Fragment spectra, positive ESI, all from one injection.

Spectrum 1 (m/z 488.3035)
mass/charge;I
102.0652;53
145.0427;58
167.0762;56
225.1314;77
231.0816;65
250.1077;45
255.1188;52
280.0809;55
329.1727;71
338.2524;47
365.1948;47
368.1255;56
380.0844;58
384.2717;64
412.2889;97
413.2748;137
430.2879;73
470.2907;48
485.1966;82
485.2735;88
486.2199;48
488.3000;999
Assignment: Ion formula probably C26H43NNaO6+. This scan alone may not settle the call. Estimated probability 0.81. Retention 235 s.
Peak formulas, by exact mass: 225.1314 = C9H21O6+; 329.1727 = C18H26NaO4+; 338.2524 = C16H36NO6+; 412.2889 = C26H38NO3+ loss of H5NaO3; 430.2879 = C24H41NNaO4+ loss of C2H2O2; 470.2907 = C26H41NNaO5+ loss of H2O; 488.3000 = C26H43NNaO6+ (precursor)

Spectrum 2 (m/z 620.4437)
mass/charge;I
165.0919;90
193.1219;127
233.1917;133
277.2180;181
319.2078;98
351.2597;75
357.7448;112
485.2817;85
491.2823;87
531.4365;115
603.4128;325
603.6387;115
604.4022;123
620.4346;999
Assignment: Ion formula probably C32H62NO10+. This scan alone may not settle the call. Estimated probability 0.88. Retention 411 s.
Peak formulas, by exact mass: 165.0919 = C10H13O2+; 193.1219 = C12H17O2+; 233.1917 = C16H25O+; 277.2180 = C18H29O2+; 319.2078 = C23H27O+; 491.2823 = C24H43O10+; 603.4128 = C32H59O10+ loss of NH3; 604.4022 = C31H58NO10+ loss of CH4; 620.4346 = C32H62NO10+ (precursor)

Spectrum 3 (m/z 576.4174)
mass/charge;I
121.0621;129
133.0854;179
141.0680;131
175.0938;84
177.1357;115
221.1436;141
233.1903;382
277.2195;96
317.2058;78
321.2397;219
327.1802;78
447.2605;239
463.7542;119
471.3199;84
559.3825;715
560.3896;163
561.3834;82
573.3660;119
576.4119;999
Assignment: [M+NH4]+ of C30H54O9; best candidate, uncertain: Anapoe-X-114, CC(C)(C)CC(C)(C)c1ccc(OCCOCCOCCOCCOCCOCCOCCOCCO)cc1. This scan alone may not settle the call. Estimated probability 0.56. Retention 413 s.
Peak formulas, by exact mass: 133.0854 = C6H13O3+; 233.1903 = C16H25O+; 277.2195 = C18H29O2+; 447.2605 = C22H39O9+; 559.3825 = C30H55O9+ loss of NH3; 576.4119 = C30H58NO9+ (precursor)
Candidates for C30H54O9 [M+NH4]+, with the chance of each: 0.56 Anapoe-X-114, CC(C)(C)CC(C)(C)c1ccc(OCCOCCOCCOCCOCCOCCOCCOCCO)cc1; 0.03 CCCCCCCCc1ccc(OCCOCCOCCOCCOCCOCCOCCOCCO)cc1; 0.41 none of these

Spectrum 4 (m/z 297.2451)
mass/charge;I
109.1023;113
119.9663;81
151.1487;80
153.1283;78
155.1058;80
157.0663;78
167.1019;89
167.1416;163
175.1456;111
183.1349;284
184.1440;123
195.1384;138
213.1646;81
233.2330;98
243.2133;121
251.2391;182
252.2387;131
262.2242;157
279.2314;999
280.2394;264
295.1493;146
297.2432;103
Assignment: Ion formula probably C18H33O3+. Estimated probability 0.78. Retention 456 s.
Peak formulas, by exact mass: 109.1023 = C8H13+; 151.1487 = C11H19+; 153.1283 = C10H17O+; 155.1058 = C9H15O2+; 167.1416 = C11H19O+; 195.1384 = C12H19O2+; 213.1646 = C16H21+ loss of C2H12O3; 243.2133 = C18H27+ loss of 3 H2O; 251.2391 = C17H31O+ loss of CH2O2; 279.2314 = C18H31O2+ loss of H2O; 297.2432 = C18H33O3+ (precursor)

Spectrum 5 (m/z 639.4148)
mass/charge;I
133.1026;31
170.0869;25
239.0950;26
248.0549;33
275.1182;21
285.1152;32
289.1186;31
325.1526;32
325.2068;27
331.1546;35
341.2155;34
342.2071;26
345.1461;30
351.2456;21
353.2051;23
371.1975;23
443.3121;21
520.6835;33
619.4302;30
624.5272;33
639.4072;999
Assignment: [M+Na]+ of C33H60O10; a weak lead is Nonoxynol-9, CCCCCCCCCc1ccc(OCCOCCOCCOCCOCCOCCOCCOCCOCCO)cc1 or something close to it. This ion alone may not settle the call. Estimated probability 0.66. Retention 463 s.
Peak formulas, by exact mass: 133.1026 = C10H13+; 341.2155 = C15H33O8+; 443.3121 = C26H44NaO4+; 639.4072 = C33H60NaO10+ (precursor)

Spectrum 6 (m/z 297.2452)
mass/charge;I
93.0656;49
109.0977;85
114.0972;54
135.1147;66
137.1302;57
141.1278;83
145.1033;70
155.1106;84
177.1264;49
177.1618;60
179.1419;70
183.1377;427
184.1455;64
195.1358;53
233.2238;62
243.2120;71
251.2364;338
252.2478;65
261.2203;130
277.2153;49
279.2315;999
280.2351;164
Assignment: Likely formula C18H32O3 ([M+H]+, ion C18H33O3+). Estimated probability 0.81. Retention 463 s.
Peak formulas, by exact mass: 141.1278 = C9H17O+; 177.1618 = C13H21+; 179.1419 = C12H19O+; 183.1377 = C11H19O2+; 195.1358 = C12H19O2+; 233.2238 = C17H29+ loss of CH2O2 + H2O; 243.2120 = C18H27+ loss of 3 H2O; 251.2364 = C17H31O+ loss of CH2O2; 261.2203 = C18H29O+ loss of 2 H2O; 279.2315 = C18H31O2+ loss of H2O

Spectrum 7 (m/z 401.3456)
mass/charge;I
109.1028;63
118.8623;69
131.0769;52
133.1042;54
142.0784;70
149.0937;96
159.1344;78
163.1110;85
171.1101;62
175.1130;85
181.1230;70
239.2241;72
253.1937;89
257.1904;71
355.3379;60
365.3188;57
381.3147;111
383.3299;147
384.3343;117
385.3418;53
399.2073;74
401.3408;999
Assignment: Ion formula probably C27H45O2+. This scan alone may not settle the call. Estimated probability 0.83. Retention 656 s.
Peak formulas, by exact mass: 109.1028 = C8H13+; 163.1110 = C11H15O+; 175.1130 = C12H15O+; 181.1230 = C11H17O2+; 257.1904 = C18H25O+; 355.3379 = C26H43+ loss of CH2O2; 365.3188 = C27H41+ loss of 2 H2O; 383.3299 = C27H43O+ loss of H2O; 401.3408 = C27H45O2+ (precursor)
Candidates for C27H44O2 [M+H]+, with the chance of each: 0.16 alfacalcidol, C=C1C(=CC=C2CCCC3(C)C2CCC3C(C)CCCC(C)C)CC(O)CC1O; 0.05 7-Dehydrocholesterol 5,6-oxide, CC(C)CCCC(C)C1CCC2C3=CC4OC45CC(O)CCC5(C)C3CCC21C; 0.05 7-Oxocholesterol, CC(C)CCCC(C)C1CCC2C3C(=O)C=C4CC(O)CCC4(C)C3CCC12C; 0.74 none of these

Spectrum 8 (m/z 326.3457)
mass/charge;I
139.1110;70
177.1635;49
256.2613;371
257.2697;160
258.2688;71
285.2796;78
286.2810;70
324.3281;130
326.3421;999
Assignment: Ion formula probably C21H44NO+. Estimated probability 0.61. Retention 659 s.
Peak formulas, by exact mass: 139.1110 = C9H15O+; 177.1635 = C13H21+; 256.2613 = C16H34NO+ loss of C5H10; 326.3421 = C21H44NO+ (precursor)

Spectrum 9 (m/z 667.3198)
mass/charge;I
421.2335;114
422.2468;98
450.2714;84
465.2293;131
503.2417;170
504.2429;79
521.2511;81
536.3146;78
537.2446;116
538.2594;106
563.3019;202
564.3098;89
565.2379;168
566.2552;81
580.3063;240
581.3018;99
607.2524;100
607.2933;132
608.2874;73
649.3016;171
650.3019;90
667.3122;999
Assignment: Ion formula probably C38H43N4O7+. Estimated probability 0.55. Retention 675 s.
Peak formulas, by exact mass: 450.2714 = C27H36N3O3+; 536.3146 = C36H42NO3+; 565.2379 = C34H33N2O6+; 566.2552 = C35H36NO6+; 607.2524 = C35H35N4O6+ loss of C3H8O; 607.2933 = C36H39N4O5+ loss of C2H4O2; 649.3016 = C38H41N4O6+ loss of H2O; 667.3122 = C38H43N4O7+ (precursor)

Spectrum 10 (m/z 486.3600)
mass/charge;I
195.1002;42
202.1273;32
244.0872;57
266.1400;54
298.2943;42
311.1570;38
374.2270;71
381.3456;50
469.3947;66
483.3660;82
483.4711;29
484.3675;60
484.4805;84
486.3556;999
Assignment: Ion formula probably C28H49NNaO4+. This ion alone may not settle the call. Retention 690 s.

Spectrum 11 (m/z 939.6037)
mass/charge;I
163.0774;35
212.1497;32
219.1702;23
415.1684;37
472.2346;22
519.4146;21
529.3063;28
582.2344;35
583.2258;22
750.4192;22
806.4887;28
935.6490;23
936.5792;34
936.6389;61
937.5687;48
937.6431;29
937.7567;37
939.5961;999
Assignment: Ion formula probably C56H84NaO10+. This scan alone may not settle the call. Retention 712 s.

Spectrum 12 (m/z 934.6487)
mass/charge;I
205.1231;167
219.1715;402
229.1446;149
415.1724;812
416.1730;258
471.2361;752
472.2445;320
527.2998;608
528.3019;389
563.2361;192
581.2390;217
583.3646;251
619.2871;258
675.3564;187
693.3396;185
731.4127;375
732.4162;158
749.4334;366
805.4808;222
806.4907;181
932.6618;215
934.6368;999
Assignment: Ion formula probably C56H88NO10+. This ion alone may not settle the call. Estimated probability 0.77. Retention 714 s.
Peak formulas, by exact mass: 205.1231 = C13H17O2+; 229.1446 = C12H21O4+; 472.2445 = C30H34NO4+; 527.2998 = C31H43O7+; 528.3019 = C30H42NO7+; 581.2390 = C32H37O10+; 583.3646 = C35H51O7+; 749.4334 = C44H61O10+; 805.4808 = C48H69O10+; 806.4907 = C47H68NO10+; 934.6368 = C56H88NO10+ (precursor)

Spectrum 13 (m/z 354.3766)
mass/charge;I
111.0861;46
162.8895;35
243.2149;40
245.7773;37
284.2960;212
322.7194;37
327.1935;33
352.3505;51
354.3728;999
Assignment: Ion formula C23H48NO+; adduct and structure open. This scan alone may not settle the call. Retention 715 s.

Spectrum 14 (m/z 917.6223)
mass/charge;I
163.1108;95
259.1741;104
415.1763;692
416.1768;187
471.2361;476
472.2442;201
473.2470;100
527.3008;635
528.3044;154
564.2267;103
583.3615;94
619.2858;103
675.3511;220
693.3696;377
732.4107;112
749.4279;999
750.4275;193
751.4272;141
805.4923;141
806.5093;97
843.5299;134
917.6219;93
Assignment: [M+H]+ of C56H84O10; best candidate, uncertain: CC(C)(C)c1cc(CCC(=O)OCC(CO)(COC(=O)CCc2cc(C(C)(C)C)c(O)c(C(C)(C)C)c2)COC(=O)CCc2cc(C(C)(C)C)c(O)c(C(C)(C)C)c2)cc(C(C)(C)C)c1O. Estimated probability 0.56. Retention 715 s.
Peak formulas, by exact mass: 163.1108 = C11H15O+; 415.1763 = C23H27O7+; 527.3008 = C31H43O7+; 583.3615 = C35H51O7+; 619.2858 = C36H43O9+; 675.3511 = C40H51O9+; 693.3696 = C40H53O10+; 749.4279 = C44H61O10+; 805.4923 = C48H69O10+; 917.6219 = C56H85O10+ (precursor)
Candidates for C56H84O10 [M+H]+, with the chance of each: 0.56 CC(C)(C)c1cc(CCC(=O)OCC(CO)(COC(=O)CCc2cc(C(C)(C)C)c(O)c(C(C)(C)C)c2)COC(=O)CCc2cc(C(C)(C)C)c(O)c(C(C)(C)C)c2)cc(C(C)(C)C)c1O; 0.44 none of these

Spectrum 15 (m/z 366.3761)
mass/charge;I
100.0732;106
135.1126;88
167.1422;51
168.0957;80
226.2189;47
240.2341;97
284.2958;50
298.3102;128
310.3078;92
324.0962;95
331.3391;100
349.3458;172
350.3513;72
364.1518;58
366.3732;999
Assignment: Tentatively the lipid FA 24:1 amide (C24H47NO, [M+H]+). This scan alone may not settle the call. Estimated probability 0.56. Retention 744 s.
Peak formulas, by exact mass: 167.1422 = C11H19O+; 226.2189 = C14H28NO+; 240.2341 = C15H30NO+; 284.2958 = C18H38NO+ loss of C6H10; 298.3102 = C19H40NO+ loss of C5H8; 310.3078 = C20H40NO+ loss of C4H8; 331.3391 = C24H43+ loss of H2O + NH3; 349.3458 = C24H45O+ loss of NH3; 366.3732 = C24H48NO+ (precursor)

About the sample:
Species: Cyanobacteria
Acquired on: maXis
Preparation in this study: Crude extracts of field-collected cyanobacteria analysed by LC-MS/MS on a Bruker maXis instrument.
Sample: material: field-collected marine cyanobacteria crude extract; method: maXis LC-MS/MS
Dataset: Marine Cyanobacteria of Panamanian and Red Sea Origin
